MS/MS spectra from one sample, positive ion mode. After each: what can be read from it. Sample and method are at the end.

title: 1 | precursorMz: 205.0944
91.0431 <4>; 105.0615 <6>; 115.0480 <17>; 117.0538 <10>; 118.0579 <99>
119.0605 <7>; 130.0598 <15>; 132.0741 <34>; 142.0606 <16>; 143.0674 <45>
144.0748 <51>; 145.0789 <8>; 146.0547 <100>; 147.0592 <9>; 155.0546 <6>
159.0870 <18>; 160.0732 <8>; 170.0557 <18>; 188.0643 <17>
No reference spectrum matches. No formula scored well. Small ions: 142.0606 C5H8N3O2+. It comes off at 2.7 min.

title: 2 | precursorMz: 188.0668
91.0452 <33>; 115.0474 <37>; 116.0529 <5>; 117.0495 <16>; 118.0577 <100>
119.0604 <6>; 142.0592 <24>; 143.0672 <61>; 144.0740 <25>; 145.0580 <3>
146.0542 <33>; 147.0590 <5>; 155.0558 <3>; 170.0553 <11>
Best ion formula, uncertain: C6H10N3O4+. Possibly formed in the source. Some main peaks are unassigned, so the spectrum may be mixed. It comes off at 2.8 min.

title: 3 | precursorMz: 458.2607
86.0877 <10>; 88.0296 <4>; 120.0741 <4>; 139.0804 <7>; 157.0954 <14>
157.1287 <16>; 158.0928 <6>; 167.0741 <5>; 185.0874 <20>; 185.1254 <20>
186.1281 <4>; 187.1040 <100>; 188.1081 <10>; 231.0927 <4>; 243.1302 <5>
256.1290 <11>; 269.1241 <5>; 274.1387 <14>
Composition C20H36N5O7+; not identified further. This scan alone may not settle the call. It comes off at 3.2 min.

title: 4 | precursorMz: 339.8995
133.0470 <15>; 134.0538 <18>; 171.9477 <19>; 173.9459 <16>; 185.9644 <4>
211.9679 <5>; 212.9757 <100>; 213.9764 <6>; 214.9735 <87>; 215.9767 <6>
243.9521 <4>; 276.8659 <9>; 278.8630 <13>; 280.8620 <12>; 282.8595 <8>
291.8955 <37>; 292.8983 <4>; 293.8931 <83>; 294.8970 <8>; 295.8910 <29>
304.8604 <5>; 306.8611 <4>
Reads as inorganic or metal-containing ion. It comes off at 3.4 min.

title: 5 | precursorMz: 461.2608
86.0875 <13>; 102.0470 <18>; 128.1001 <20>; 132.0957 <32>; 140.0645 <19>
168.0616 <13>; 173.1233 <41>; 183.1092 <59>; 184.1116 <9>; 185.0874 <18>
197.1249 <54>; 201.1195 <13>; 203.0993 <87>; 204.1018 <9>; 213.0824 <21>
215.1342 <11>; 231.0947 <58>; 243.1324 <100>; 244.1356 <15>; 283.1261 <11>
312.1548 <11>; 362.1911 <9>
Composition C20H37N4O8+; not identified further. This scan alone may not settle the call. It comes off at 3.6 min.

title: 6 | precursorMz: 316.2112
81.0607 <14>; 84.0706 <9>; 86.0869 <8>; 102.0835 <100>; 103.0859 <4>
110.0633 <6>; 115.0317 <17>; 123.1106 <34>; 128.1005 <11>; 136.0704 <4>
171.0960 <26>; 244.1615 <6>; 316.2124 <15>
Composition C16H30NO5+; not identified further. This scan alone may not settle the call. Some main peaks are unassigned, so the spectrum may be mixed. It comes off at 3.6 min.

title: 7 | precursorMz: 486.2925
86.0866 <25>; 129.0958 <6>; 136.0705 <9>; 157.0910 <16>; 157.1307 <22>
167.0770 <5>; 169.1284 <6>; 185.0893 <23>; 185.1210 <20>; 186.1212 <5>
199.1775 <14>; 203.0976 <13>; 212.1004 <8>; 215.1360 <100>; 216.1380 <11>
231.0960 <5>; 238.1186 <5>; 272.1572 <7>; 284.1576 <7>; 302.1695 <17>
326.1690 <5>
Best ion formula, uncertain: C22H40N5O7+. This ion alone may not settle the call. It comes off at 3.6 min.

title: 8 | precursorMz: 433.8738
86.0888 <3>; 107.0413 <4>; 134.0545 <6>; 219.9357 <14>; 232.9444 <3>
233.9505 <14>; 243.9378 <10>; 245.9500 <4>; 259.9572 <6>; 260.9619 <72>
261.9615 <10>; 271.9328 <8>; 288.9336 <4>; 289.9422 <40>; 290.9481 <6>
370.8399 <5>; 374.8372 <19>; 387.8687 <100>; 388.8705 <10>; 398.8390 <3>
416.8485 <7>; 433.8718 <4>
Composition C14H10BrClNO2S3+; not identified further. It comes off at 3.7 min.

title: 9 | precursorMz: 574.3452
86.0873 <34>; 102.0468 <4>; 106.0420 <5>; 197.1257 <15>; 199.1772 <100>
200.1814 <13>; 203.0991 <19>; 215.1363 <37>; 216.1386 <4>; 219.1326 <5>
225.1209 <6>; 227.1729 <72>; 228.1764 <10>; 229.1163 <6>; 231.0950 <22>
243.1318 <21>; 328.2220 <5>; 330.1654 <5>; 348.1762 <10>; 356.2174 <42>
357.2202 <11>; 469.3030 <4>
Composition C26H48N5O9+; not identified further. This scan alone may not settle the call. It comes off at 3.9 min.

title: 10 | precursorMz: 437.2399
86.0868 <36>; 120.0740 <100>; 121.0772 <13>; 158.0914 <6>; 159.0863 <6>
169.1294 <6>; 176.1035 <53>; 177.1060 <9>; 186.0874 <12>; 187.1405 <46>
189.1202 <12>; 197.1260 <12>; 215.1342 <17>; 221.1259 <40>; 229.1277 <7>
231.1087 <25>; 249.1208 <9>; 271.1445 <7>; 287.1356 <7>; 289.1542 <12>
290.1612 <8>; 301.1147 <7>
Composition C21H33N4O6+; not identified further. This scan alone may not settle the call. Some main peaks are unassigned, so the spectrum may be mixed. It comes off at 3.9 min.

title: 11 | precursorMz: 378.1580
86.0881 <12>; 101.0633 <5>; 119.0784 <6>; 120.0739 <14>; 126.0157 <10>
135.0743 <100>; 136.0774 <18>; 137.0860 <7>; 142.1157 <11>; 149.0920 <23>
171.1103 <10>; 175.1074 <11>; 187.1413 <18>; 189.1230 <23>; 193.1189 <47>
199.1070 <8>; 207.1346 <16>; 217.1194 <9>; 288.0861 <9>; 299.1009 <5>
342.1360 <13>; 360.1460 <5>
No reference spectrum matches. No formula scored well. Precursor loses 2 H2O to 342.1360. Small ions: 149.0920 C5H13N2O3+. It comes off at 4.0 min.

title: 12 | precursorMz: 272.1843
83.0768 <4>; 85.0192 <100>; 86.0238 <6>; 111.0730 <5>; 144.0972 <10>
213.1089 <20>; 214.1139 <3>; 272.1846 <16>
Best ion formula, uncertain: C14H26NO4+. This scan alone may not settle the call. Some main peaks are unassigned, so the spectrum may be mixed. It comes off at 4.0 min.

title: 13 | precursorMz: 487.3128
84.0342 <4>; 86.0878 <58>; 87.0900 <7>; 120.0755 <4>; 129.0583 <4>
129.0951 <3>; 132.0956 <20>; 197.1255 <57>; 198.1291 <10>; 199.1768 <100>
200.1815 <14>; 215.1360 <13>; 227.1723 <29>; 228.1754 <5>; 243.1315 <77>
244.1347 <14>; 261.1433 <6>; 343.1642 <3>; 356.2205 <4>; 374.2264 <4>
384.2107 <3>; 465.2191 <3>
Ion C23H43N4O7+, likely [M+H]+ of C23H42N4O7; structure open. Some main peaks are unassigned, so the spectrum may be mixed. It comes off at 4.2 min.

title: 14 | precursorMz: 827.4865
86.0860 <5>; 157.0911 <8>; 183.1472 <4>; 185.0858 <8>; 199.1762 <8>
207.0950 <4>; 227.1743 <13>; 282.1093 <4>; 284.1945 <31> C12H24N6O2+•; 285.1935 <4>
300.1172 <21>; 301.1151 <4>; 302.1545 <5>; 334.1772 <5>; 369.2851 <16> C19H37N4O3+
370.2862 <10> C23H36N3O+; 397.2758 <8> C15H37N6O6+; 431.2153 <100>; 432.2184 <21>; 433.2236 <4>
464.2147 <9>; 827.4839 <24> precursor
Best ion formula, uncertain: C38H67N8O12+. It comes off at 4.5 min.

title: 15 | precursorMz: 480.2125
86.0864 <4>; 135.0600 <5>; 152.0675 <5> C3H10N3O4+; 198.1112 <3>; 253.1312 <4>
270.1342 <4>; 271.1420 <19> C13H21NO5+•; 285.1218 <6>; 299.1389 <26> C17H19N2O3+; 300.1420 <7>
313.1562 <4>; 329.1478 <3>; 330.1543 <19>; 331.1627 <5>; 357.1446 <3>
358.1526 <100> C19H22N2O5+•; 359.1592 <60> C19H23N2O5+; 360.1611 <15>; 361.1607 <3>; 452.2245 <4>
462.2659 <3>; 480.2107 <12> precursor
Ion C26H30N3O6+, likely [M+H]+ of C26H29N3O6; structure open. Class: Tetrapyrroles and derivatives. It comes off at 4.6 min.

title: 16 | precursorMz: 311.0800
92.0408 <12>; 108.0367 <26>; 109.0389 <3>; 110.0564 <2>; 125.0508 <2>
127.0432 <4>; 141.0499 <2>; 154.0555 <8>; 155.0634 <7> C7H11N2S+; 156.0058 <36>
156.0717 <100>; 157.0103 <2>; 157.0757 <8>; 170.0525 <1>; 173.0543 <6>
218.0206 <11>; 219.0200 <2>; 230.0766 <5>; 236.0305 <2>; 245.1013 <9>
246.1044 <2>; 311.0801 <20> precursor
Likely Sulfadimethoxine, COc1cc(NS(=O)(=O)c2ccc(N)cc2)nc(OC)n1 or a close isomer (C12H14N4O4S, [M+H]+). It comes off at 4.7 min.
Ranked candidates for C12H14N4O4S [M+H]+: Sulfadimethoxine, COc1cc(NS(=O)(=O)c2ccc(N)cc2)nc(OC)n1: 0.24; Sulfadoxine, COc1ncnc(NS(=O)(=O)c2ccc(N)cc2)c1OC: 0.11; sulphamoprine, COc1cc(OC)nc(NS(=O)(=O)c2ccc(N)cc2)n1: 0.03; not listed: 0.62

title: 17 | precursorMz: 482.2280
110.0533 <2>; 152.0649 <8>; 164.0684 <2>; 166.0835 <5>; 180.0980 <10> C5H14N3O4+
194.0784 <4>; 253.1340 <2>; 258.1339 <2>; 271.1430 <11> C16H19N2O2+; 272.1483 <2>
299.1392 <8> C17H19N2O3+; 301.1557 <3>; 313.1532 <5>; 330.1554 <3>; 331.1653 <44> C18H23N2O4+
332.1671 <6>; 333.1670 <2>; 341.1493 <5> C19H21N2O4+; 358.1526 <4>; 359.1600 <100> C19H23N2O5+
360.1636 <23>; 361.1661 <4>
Ion C26H32N3O6+, likely [M+H]+ of C26H31N3O6; structure open. Class: Tetrapyrroles and derivatives. It comes off at 4.9 min.

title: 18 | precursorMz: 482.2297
126.0161 <2>; 152.0649 <9>; 164.0662 <3>; 166.0827 <4> C4H12N3O4+; 177.1599 <2>
180.0981 <9> C5H14N3O4+; 194.0773 <5> C5H12N3O5+; 258.1335 <3>; 271.1412 <15> C13H21NO5+•; 272.1468 <4>
287.2213 <2>; 299.1408 <10> C20H17N3+•; 313.1553 <4> C18H21N2O3+; 325.2539 <2>; 330.1577 <5>
331.1644 <37> C18H23N2O4+; 332.1663 <9>; 341.1480 <6>; 358.1516 <16> C19H22N2O5+•; 359.1599 <100> C19H23N2O5+
360.1628 <24>; 361.1653 <4>
Ion C26H32N3O6+, likely [M+H]+ of C26H31N3O6; structure open. Class: Tetrapyrroles and derivatives. It comes off at 4.9 min.

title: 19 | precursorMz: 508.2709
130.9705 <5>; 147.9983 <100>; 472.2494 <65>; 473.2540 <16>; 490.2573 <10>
Likely CC(CC(=O)NCCS(=O)(=O)O)C1CCC2C3C(O)CC4CC(O)CCC4(C)C3CCC12C or a close isomer (C25H43NO6S, [M+Na]+). This ion alone may not settle the call. It comes off at 5.0 min.

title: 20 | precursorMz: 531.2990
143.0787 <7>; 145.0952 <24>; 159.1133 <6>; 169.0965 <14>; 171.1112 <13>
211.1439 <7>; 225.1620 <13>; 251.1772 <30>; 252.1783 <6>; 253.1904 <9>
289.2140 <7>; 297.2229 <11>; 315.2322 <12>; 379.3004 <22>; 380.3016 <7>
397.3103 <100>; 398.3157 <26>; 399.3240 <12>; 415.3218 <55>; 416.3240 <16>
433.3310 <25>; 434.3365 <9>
Best ion formula, uncertain: C27H47O8S+. This scan alone may not settle the call. It comes off at 5.2 min.

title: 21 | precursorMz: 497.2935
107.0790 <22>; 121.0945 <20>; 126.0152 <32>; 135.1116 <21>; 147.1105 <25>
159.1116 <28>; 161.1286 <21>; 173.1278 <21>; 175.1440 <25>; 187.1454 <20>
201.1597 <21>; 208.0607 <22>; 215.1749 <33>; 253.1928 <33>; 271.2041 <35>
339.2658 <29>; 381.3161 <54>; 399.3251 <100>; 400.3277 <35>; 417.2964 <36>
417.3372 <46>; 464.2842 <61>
[M+H-2H2O]+ of C27H48O8S; a weak lead is 5b-Cyprinol sulfate, CC(CCCC(CO)COS(=O)(=O)O)C1CCC2C3C(O)CC4CC(O)CCC4(C)C3CC(O)C12C or something close to it. Some main peaks are unassigned, so the spectrum may be mixed. It comes off at 5.4 min.

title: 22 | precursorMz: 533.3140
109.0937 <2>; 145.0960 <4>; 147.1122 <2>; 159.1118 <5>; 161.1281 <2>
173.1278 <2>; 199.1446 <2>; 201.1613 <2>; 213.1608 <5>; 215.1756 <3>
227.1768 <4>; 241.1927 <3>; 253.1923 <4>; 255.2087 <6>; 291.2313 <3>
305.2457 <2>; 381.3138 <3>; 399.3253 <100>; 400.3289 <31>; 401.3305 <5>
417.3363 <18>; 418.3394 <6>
Best ion formula, uncertain: C27H49O8S+. This ion alone may not settle the call. It comes off at 5.5 min.

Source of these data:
Source: Kyphosus vaigiensis
Acquired on: maXis
Preparation in this study: Gut section extracts analysed by untargeted LC-MS/MS on a maXis qTOF instrument; extraction blanks included.
This injection: treatment: Gracilaria diet; material: gut (foregut or midgut); setting: farmed
Title: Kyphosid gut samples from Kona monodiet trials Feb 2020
